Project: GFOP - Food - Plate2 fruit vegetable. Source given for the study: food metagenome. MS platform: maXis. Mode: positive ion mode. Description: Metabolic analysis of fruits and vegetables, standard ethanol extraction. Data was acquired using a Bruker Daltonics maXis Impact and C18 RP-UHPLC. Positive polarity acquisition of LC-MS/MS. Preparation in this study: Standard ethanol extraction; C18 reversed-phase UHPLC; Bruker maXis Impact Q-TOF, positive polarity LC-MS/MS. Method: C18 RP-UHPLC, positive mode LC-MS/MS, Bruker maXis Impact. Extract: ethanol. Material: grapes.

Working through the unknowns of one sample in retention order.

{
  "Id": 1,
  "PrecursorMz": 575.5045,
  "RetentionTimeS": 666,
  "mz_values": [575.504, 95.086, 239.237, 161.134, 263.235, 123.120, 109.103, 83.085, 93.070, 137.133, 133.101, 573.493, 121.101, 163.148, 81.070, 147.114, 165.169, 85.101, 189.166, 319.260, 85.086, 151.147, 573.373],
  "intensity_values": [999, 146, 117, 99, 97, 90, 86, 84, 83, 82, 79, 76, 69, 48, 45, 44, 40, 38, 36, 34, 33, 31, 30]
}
Fragment formulas: 263.235 C18H31O+, 239.237 C16H31O+, 95.086 C7H11+, 83.085 C6H11+. Ion formula probably C37H67O4+. (p = 0.56)

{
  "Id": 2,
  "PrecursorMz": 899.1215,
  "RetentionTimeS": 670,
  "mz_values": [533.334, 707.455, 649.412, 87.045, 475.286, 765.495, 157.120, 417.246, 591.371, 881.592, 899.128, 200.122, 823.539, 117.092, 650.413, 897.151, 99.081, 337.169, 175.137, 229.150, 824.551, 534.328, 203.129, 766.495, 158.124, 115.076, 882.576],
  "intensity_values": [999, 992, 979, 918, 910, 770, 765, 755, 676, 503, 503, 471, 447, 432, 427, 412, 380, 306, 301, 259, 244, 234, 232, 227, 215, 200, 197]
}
Low-mass fragments fit 117.092 C6H13O2+, 99.081 C6H11O+, 87.045 C4H7O2+. Formula: undetermined. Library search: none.

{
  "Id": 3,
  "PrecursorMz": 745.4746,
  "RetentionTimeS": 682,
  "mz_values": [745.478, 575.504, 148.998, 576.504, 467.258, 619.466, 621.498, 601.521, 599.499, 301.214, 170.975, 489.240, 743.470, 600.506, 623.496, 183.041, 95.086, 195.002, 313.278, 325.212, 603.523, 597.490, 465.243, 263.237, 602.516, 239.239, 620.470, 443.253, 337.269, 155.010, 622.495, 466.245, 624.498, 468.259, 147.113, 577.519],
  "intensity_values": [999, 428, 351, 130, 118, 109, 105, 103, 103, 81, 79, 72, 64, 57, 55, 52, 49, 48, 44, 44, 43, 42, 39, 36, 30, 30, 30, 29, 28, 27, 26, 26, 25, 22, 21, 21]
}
Ion C41H71NaO8P+, likely [M+Na]+ of C41H71O8P; structure open. This ion alone may not settle the call. (p = 0.77)
